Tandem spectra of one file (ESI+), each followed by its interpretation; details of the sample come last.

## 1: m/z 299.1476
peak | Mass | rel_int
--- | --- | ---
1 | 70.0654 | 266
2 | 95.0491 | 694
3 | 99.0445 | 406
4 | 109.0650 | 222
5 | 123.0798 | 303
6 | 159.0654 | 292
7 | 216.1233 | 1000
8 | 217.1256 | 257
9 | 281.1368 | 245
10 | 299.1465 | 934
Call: Mass differences fit H2O to 281.1368. By mass alone: 109.0650 C7H9O+, 99.0445 C5H7O2+, 70.0654 C4H8N+. Formula: undetermined. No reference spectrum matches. RT = 144 s

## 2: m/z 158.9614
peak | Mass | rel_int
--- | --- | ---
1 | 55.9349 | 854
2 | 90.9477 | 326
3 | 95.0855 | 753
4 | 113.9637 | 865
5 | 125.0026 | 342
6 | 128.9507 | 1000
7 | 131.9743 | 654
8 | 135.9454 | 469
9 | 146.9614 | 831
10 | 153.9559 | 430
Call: Reads as inorganic or metal-containing ion. Confidence 0.80. RT = 142 s

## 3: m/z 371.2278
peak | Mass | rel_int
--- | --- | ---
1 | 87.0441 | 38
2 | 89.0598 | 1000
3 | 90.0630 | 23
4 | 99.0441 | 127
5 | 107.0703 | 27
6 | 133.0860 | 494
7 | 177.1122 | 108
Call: [M+H]+ of C16H34O9; best candidate, uncertain: Octaethylene glycol, OCCOCCOCCOCCOCCOCCOCCOCCO. Confidence 0.64. RT = 147 s.
Assigned peaks: 177.1122: C8H17O4+ | 133.0860: C6H13O3+ | 99.0441: C5H7O2+ | 89.0598: C4H9O2+
Chance of each structure for C16H34O9 [M+H]+: Octaethylene glycol, OCCOCCOCCOCCOCCOCCOCCOCCO, p=64% | none of these, p=36%

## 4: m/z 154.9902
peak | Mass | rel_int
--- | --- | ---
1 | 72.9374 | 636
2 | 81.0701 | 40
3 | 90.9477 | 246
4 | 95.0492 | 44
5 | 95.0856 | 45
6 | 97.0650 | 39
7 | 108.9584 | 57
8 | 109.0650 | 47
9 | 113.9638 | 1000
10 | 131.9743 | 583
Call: Reads as inorganic or metal-containing ion. Confidence 0.80. RT = 147 s

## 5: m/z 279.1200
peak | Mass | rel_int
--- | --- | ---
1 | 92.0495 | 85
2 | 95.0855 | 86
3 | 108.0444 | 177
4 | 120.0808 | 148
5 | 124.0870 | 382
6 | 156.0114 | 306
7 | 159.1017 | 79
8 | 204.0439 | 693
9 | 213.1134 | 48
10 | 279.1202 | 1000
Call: By mass alone: 120.0808 C8H10N+, 95.0855 C7H11+, 92.0495 C6H6N+. Formula: undetermined. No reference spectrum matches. RT = 144 s

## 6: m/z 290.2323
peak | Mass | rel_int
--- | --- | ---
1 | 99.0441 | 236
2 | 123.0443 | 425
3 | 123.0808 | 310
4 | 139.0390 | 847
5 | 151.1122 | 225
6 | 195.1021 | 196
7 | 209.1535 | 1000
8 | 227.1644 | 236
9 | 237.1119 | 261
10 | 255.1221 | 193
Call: Formula: undetermined. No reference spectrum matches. RT = 145 s

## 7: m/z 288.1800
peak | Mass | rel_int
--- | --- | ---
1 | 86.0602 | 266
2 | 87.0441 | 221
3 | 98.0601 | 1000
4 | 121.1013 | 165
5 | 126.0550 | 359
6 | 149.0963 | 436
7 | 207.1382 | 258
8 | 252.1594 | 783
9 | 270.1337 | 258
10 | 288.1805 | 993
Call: Likely formula C14H25NO5 ([M+H]+, ion C14H26NO5+). Confidence 0.86. RT = 141 s.
Assigned peaks: 288.1805: C14H26NO5+ (precursor) | 252.1594: C14H22NO3+ (loss of 2 H2O) | 207.1382: C13H19O2+ (loss of CH7NO3) | 149.0963: C10H13O+ | 126.0550: C6H8NO2+ | 121.1013: C9H13+ | 98.0601: C5H8NO+ | 87.0441: C4H7O2+ | 86.0602: C4H8NO+

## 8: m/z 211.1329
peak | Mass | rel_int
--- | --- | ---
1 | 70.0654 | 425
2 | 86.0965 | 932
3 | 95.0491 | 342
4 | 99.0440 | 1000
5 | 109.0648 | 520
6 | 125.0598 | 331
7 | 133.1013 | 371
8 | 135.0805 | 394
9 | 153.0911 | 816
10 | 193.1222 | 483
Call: Mass differences fit H2O to 193.1222. By mass alone: 133.1013 C10H13+, 86.0965 C5H12N+. Formula: undetermined. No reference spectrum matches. RT = 144 s

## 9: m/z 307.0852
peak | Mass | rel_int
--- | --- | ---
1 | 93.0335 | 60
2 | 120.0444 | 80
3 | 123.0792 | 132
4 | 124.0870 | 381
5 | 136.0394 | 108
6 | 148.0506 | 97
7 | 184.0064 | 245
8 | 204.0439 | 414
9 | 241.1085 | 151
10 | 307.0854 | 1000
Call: [M+H]+ of C13H14N4O3S, probably Cc1cc(C)nc(NS(=O)(=O)c2ccc(NC=O)cc2)n1. Confidence 0.73. RT = 141 s.
Assigned peaks: 307.0854: C13H15N4O3S+ (precursor) | 241.1085: C13H13N4O+ (loss of H2O2S) | 204.0439: C6H10N3O3S+ | 184.0064: C7H6NO3S+ (*S(=O)(=O)c1ccc(NC=O)cc1) | 148.0506: C7H6N3O+ | 136.0394: C7H6NO2+ | 124.0870: C6H10N3+ (*Nc1nc(C)cc(C)n1) | 123.0792: C6H9N3+• | 120.0444: C7H6NO+ (*c1ccc(NC=O)cc1) | 93.0335: C6H5O+
Chance of each structure for C13H14N4O3S [M+H]+: Cc1cc(C)nc(NS(=O)(=O)c2ccc(NC=O)cc2)n1, p=73% | none of these, p=27%

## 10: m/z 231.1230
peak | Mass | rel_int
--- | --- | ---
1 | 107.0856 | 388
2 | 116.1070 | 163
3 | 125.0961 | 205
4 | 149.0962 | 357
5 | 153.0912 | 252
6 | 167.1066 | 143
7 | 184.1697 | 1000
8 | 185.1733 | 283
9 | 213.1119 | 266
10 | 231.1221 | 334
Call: Ion formula probably C11H19O5+. Confidence 0.53. RT = 142 s.
Assigned peaks: 231.1221: C11H19O5+ (precursor) | 213.1119: C11H17O4+ (loss of H2O) | 167.1066: C10H15O2+ (loss of CH2O2 + H2O) | 153.0912: C9H13O2+ (loss of C2H6O3) | 149.0962: C10H13O+ (loss of CH6O4) | 125.0961: C8H13O+ | 107.0856: C8H11+

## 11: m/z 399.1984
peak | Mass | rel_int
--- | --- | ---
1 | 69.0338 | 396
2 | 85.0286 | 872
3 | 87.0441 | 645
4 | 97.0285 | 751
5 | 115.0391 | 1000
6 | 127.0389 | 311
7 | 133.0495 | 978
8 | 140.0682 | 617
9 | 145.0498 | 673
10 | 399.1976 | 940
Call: Ion formula probably C18H32NaO8+. This scan alone may not settle the call. Confidence 0.88. RT = 143 s.
Assigned peaks: 399.1976: C18H32NaO8+ (precursor) | 145.0498: C6H9O4+ | 133.0495: C5H9O4+ | 127.0389: C6H7O3+ | 115.0391: C5H7O3+ | 97.0285: C5H5O2+ | 87.0441: C4H7O2+ | 85.0286: C4H5O2+ | 69.0338: C4H5O+

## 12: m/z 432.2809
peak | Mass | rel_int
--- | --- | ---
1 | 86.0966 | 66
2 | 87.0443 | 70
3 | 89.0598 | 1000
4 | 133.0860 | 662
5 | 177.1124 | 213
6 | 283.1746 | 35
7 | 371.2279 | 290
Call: [M+NH4]+ of C18H38O10, probably Nonaethylene glycol, OCCOCCOCCOCCOCCOCCOCCOCCOCCO. Class: Organooxygen compounds. Confidence 0.86. RT = 146 s.
Assigned peaks: 371.2279: C16H35O9+ (*OCCOCCOCCOCCOCCOCCOCCOCCO) | 177.1124: C8H17O4+ (*CCOCCOCCOCCO) | 133.0860: C6H13O3+ (*CCOCCOCCO) | 89.0598: C4H9O2+ (*CCOCCO) | 87.0443: C4H7O2+
Chance of each structure for C18H38O10 [M+NH4]+: Nonaethylene glycol, OCCOCCOCCOCCOCCOCCOCCOCCOCCO, p=86% | none of these, p=14%

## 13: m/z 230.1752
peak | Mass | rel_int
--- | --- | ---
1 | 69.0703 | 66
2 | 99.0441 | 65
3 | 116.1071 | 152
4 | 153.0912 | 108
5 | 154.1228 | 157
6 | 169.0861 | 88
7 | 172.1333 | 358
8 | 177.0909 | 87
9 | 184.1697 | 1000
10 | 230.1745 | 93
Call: Likely formula C12H23NO3 ([M+H]+, ion C12H24NO3+). This scan alone may not settle the call. Confidence 0.88. RT = 145 s.
Assigned peaks: 230.1745: C12H24NO3+ (precursor) | 184.1697: C11H22NO+ (loss of CH2O2) | 172.1333: C9H18NO2+ (loss of C3H6O) | 154.1228: C9H16NO+ (loss of C3H8O2) | 153.0912: C9H13O2+ (loss of C3H11NO) | 116.1071: C6H14NO+ | 99.0441: C5H7O2+ | 69.0703: C5H9+

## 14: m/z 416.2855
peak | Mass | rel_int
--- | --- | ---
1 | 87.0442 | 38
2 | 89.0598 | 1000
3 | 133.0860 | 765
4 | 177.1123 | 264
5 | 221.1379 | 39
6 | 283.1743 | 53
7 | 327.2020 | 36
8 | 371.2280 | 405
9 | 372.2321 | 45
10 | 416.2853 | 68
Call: Likely formula C18H38O9 ([M+NH4]+, ion C18H42NO9+). Class: Organooxygen compounds. Confidence 0.84. RT = 147 s.
Assigned peaks: 416.2853: C18H42NO9+ (precursor) | 371.2280: C16H35O9+ (loss of C2H7N) | 283.1743: C12H27O7+ | 177.1123: C8H17O4+ | 133.0860: C6H13O3+ | 89.0598: C4H9O2+
Chance of each structure for C18H38O9 [M+NH4]+: 3,6,9,12,15,18,21,24-octaoxahexacosan-1-ol, CCOCCOCCOCCOCCOCCOCCOCCOCCO, p=41% | none of these, p=59%

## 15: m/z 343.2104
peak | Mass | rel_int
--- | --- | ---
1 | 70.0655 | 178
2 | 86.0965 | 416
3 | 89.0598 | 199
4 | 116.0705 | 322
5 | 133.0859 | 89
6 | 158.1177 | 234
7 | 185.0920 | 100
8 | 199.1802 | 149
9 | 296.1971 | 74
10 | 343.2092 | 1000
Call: By mass alone: 158.1177 C8H16NO2+, 116.0705 C5H10NO2+, 89.0598 C4H9O2+, 86.0965 C5H12N+, 70.0655 C4H8N+. Formula: undetermined. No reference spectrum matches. RT = 143 s

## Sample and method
Sample origin: Homo sapiens
Instrument: Q Exactive
Method: C18 RP-UHPLC Q Exactive positive
Dose: 1 mg feces
Material: feces
Data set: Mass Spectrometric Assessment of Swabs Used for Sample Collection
Keywords: Swab, metabolomics, GNPS, feces
